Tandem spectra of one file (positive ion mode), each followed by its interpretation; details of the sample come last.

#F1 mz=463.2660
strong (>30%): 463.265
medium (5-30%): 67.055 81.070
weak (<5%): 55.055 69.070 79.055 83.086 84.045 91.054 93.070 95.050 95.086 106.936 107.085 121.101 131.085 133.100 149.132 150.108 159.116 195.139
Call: Fragments with one fitting formula: 149.132 C11H17+, 131.085 C10H11+, 121.101 C9H13+, 107.085 C8H11+, 95.086 C7H11+, 93.070 C7H9+, 91.054 C7H7+, 84.045 C4H6NO+, 83.086 C6H11+, 81.070 C6H9+, 79.055 C6H7+, 69.070 C5H9+. Often a marker: 91.054 (benzyl or tropylium), 84.045 (glutamate or glutamine fragment); isomers are possible. Formula: undetermined. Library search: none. Energy setting: 27.5.

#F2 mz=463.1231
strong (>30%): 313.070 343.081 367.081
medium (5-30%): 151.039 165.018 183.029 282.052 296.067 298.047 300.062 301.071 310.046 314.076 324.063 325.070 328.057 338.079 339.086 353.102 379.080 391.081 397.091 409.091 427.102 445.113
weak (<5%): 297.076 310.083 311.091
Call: The ion is C22H23O11+. Energy setting: 27.5.

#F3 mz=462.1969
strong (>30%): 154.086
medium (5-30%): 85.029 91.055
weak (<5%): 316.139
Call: C20H32NO11+; most likely C20H31NO11 as [M+H]+. No structure assigned. Estimated probability 0.74. Energy setting: 27.5.
Fragment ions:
- m/z 85.029 C4H5O2+
- m/z 91.055 C7H7+
- m/z 154.086 C8H12NO2+
- m/z 316.139 C14H22NO7+

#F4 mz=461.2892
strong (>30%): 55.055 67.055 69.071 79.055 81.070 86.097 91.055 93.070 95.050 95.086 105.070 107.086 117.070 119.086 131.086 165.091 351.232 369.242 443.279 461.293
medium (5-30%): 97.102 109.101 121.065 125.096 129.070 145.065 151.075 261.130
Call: Fragments with one fitting formula: 145.065 C10H9O+, 131.086 C10H11+, 129.070 C10H9+, 125.096 C8H13O+, 121.065 C8H9O+, 119.086 C9H11+, 117.070 C9H9+, 109.101 C8H13+, 107.086 C8H11+, 105.070 C8H9+, 97.102 C7H13+, 95.086 C7H11+, 95.050 C6H7O+, 93.070 C7H9+, 91.055 C7H7+, 86.097 C5H12N+, 81.070 C6H9+, 79.055 C6H7+. Often a marker: 91.055 (benzyl or tropylium), 86.097 (leucine or isoleucine immonium); isomers are possible. Formula: undetermined. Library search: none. Energy setting: 27.5.

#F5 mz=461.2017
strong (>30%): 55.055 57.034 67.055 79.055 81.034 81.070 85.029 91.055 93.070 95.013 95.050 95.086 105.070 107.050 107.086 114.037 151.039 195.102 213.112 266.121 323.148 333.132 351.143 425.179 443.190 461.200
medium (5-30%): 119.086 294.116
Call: Fragments with one fitting formula: 119.086 C9H11+, 107.086 C8H11+, 107.050 C7H7O+, 105.070 C8H9+, 95.086 C7H11+, 95.050 C6H7O+, 95.013 C5H3O2+, 93.070 C7H9+, 91.055 C7H7+, 85.029 C4H5O2+, 81.070 C6H9+, 81.034 C5H5O+. Often a marker: 91.055 (benzyl or tropylium); isomers are possible. Formula: undetermined. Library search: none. Energy setting: 27.5.

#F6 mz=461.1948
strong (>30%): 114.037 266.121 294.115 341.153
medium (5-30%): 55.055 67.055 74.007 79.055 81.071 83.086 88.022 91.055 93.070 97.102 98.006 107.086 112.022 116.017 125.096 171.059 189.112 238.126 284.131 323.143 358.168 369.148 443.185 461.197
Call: Precursor loses H2O to 443.185. Fragments with one fitting formula: 125.096 C8H13O+, 107.086 C8H11+, 97.102 C7H13+, 93.070 C7H9+, 91.055 C7H7+. Formula: undetermined. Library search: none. Energy setting: 27.5.

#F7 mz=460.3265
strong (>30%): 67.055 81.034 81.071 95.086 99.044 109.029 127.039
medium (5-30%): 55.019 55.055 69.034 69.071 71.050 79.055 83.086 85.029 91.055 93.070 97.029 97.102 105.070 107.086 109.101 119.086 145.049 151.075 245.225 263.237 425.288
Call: A weak lead: FA 18:2 ester of glucose, C24H42O7, [M+NH4]+. Estimated probability 0.51. Energy setting: 27.5.
Fragment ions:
- m/z 55.019 C3H3O+
- m/z 55.055 C4H7+
- m/z 67.055 C5H7+
- m/z 69.034 C4H5O+
- m/z 69.071 C5H9+
- m/z 71.050 C4H7O+
- m/z 79.055 C6H7+
- m/z 81.034 C5H5O+
- m/z 81.071 C6H9+
- m/z 83.086 C6H11+
- m/z 85.029 C4H5O2+
- m/z 91.055 C7H7+
- m/z 93.070 C7H9+
- m/z 95.086 C7H11+
- m/z 97.029 C5H5O2+
- m/z 97.102 C7H13+
- m/z 99.044 C5H7O2+
- m/z 105.070 C8H9+
- m/z 107.086 C8H11+
- m/z 109.029 C6H5O2+
- m/z 109.101 C8H13+
- m/z 119.086 C9H11+
- m/z 127.039 C6H7O3+
- m/z 145.049 C6H9O4+
- m/z 151.075 C9H11O2+
- m/z 263.237 C18H31O+

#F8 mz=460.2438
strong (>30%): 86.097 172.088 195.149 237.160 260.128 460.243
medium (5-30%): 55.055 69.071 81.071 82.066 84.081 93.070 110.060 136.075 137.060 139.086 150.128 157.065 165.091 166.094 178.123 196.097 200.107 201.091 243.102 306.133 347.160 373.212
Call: Fragments with one fitting formula: 157.065 C11H9O+, 150.128 C10H16N+, 139.086 C7H11N2O+, 110.060 C6H8NO+, 93.070 C7H9+, 86.097 C5H12N+, 84.081 C5H10N+, 82.066 C5H8N+, 81.071 C6H9+. Often a marker: 86.097 (leucine or isoleucine immonium); isomers are possible. Formula: undetermined. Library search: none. Energy setting: 27.5.

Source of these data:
Source given for the study: Passiflora edulis
Instrument: Q Exactive
Dataset: Reference metabolome of Passiflora edulis, several tissues, redundant spectra removed
